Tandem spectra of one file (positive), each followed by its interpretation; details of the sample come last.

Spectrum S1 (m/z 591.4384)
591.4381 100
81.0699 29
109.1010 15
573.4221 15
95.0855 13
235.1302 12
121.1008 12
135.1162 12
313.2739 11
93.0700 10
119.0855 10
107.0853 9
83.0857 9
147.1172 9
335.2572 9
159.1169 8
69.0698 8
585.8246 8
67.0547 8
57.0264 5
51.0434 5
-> Low-mass fragments fit 119.0855 C9H11+, 109.1010 C8H13+, 107.0853 C8H11+, 95.0855 C7H11+, 93.0700 C7H9+, 83.0857 C6H11+, 81.0699 C6H9+, 69.0698 C5H9+, 67.0547 C5H7+. It comes off at 521 s.

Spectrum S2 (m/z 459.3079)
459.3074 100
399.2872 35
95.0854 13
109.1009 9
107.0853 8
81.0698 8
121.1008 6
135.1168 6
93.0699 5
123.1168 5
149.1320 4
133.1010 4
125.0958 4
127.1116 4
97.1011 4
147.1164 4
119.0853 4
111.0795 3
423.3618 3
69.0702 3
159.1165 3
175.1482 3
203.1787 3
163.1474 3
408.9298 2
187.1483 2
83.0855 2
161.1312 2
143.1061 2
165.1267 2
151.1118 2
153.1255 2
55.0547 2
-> Tentative composition C26H44NaO5+. This ion alone may not settle the call. It comes off at 523 s.
Assigned peaks: 55.0547 C4H7+; 69.0702 C5H9+; 81.0698 C6H9+; 83.0855 C6H11+; 93.0699 C7H9+; 95.0854 C7H11+; 97.1011 C7H13+; 107.0853 C8H11+; 109.1009 C8H13+; 111.0795 C7H11O+; 119.0853 C9H11+; 125.0958 C8H13O+; 127.1116 C8H15O+; 143.1061 C8H15O2+; 151.1118 C10H15O+; 153.1255 C8H18NaO+; 163.1474 C12H19+; 165.1267 C11H17O+; 175.1482 C13H19+; 187.1483 C14H19+; 203.1787 C15H23+; 399.2872 C24H40NaO3+ (loss of C2H4O2); 459.3074 precursor

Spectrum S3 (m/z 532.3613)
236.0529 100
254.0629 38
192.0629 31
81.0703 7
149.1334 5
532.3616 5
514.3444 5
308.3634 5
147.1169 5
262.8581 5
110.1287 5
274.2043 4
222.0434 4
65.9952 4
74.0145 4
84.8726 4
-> Low-mass fragments fit 81.0703 C6H9+. Tentative formulas, best first: C29H51NNaO6+ (64% of fragment height). It comes off at 524 s.

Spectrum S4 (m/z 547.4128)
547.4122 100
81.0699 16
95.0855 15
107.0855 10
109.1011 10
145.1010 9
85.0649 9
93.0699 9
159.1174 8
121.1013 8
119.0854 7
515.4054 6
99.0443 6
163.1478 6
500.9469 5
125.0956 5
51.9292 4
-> Low-mass fragments fit 163.1478 C12H19+, 119.0854 C9H11+, 109.1011 C8H13+, 107.0855 C8H11+, 99.0443 C5H7O2+, 95.0855 C7H11+, 93.0699 C7H9+, 85.0649 C5H9O+, 81.0699 C6H9+. Tentative formulas, best first: C37H55O3+ (74% of fragment height). It comes off at 526 s.

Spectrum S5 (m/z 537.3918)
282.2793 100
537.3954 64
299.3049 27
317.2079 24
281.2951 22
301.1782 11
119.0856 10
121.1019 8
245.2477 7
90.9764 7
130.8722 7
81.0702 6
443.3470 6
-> Low-mass fragments fit 119.0856 C9H11+, 81.0702 C6H9+. It comes off at 529 s.

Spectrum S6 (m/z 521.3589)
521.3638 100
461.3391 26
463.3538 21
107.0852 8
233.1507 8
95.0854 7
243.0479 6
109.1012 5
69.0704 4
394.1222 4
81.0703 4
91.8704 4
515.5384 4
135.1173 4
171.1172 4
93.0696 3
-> Low-mass fragments fit 171.1172 C13H15+, 109.1012 C8H13+, 107.0852 C8H11+, 95.0854 C7H11+, 93.0696 C7H9+, 81.0703 C6H9+. It comes off at 530 s.

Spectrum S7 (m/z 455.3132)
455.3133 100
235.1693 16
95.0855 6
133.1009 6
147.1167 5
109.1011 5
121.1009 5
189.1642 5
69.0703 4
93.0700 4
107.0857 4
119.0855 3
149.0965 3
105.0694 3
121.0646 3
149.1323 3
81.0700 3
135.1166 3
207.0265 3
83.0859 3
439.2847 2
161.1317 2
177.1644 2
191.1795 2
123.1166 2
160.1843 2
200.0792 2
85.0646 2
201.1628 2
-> Tentative composition C27H44NaO4+. It comes off at 542 s.
Candidates for C27H44O4 [M+Na]+, with the chance of each: Calcitetrol, C=C1C(=CC=C2CCCC3(C)C2CCC3C(C)CCC(O)C(C)(C)O)CC(O)CC1O (11%); none of these (89%)
Assigned peaks: 69.0703 C5H9+; 81.0700 C6H9+; 83.0859 C6H11+; 85.0646 C5H9O+; 93.0700 C7H9+; 95.0855 C7H11+; 105.0694 C8H9+; 107.0857 C8H11+; 109.1011 C8H13+; 119.0855 C9H11+; 121.0646 C8H9O+; 149.0965 C10H13O+; 177.1644 C13H21+; 189.1642 C14H21+; 191.1795 C14H23+; 201.1628 C15H21+; 235.1693 C15H23O2+; 455.3133 precursor

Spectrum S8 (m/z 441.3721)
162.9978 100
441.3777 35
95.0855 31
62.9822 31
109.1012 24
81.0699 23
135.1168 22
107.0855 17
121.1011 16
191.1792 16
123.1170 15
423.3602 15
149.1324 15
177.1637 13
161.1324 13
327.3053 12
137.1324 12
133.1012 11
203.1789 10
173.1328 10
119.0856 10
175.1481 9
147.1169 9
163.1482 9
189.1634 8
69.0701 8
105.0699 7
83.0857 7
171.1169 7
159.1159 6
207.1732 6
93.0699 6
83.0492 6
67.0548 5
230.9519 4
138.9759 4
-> Ion C30H49O2+, likely [M+H]+ of C30H48O2; structure open. It comes off at 545 s.
Assigned peaks: 67.0548 C5H7+; 69.0701 C5H9+; 81.0699 C6H9+; 83.0492 C5H7O+; 83.0857 C6H11+; 93.0699 C7H9+; 95.0855 C7H11+; 105.0699 C8H9+; 107.0855 C8H11+; 109.1012 C8H13+; 119.0856 C9H11+; 137.1324 C10H17+; 163.1482 C12H19+; 171.1169 C13H15+; 175.1481 C13H19+; 177.1637 C13H21+; 189.1634 C14H21+; 191.1792 C14H23+; 203.1789 C15H23+; 327.3053 C24H39+; 441.3777 precursor

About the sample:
Source given for the study: environmental samples
Acquired on: Q Exactive
This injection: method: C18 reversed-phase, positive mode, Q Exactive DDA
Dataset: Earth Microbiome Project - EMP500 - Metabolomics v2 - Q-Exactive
